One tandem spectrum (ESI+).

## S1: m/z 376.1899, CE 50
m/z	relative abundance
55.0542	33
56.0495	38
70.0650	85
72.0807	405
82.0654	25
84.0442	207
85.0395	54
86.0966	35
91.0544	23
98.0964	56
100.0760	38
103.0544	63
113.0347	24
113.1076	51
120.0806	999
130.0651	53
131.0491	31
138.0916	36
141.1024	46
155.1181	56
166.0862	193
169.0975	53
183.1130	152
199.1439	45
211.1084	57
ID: Low-mass fragments fit 166.0862 C9H12NO2+, 155.1181 C8H15N2O+, 130.0651 C9H8N+, 120.0806 C8H10N+, 113.1076 C6H13N2+, 103.0544 C8H7+, 98.0964 C6H12N+, 85.0395 C3H5N2O+, 84.0442 C4H6NO+, 72.0807 C4H10N+, 70.0650 C4H8N+. Possible markers: 120.0806 (phenylalanine immonium), 84.0442 (glutamate or glutamine fragment). Formula candidates: C16H30N3O5S+ (93% of fragment height). RT = 101 s

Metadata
Acquired on: Thermo Orbitrap Exploris 240
Run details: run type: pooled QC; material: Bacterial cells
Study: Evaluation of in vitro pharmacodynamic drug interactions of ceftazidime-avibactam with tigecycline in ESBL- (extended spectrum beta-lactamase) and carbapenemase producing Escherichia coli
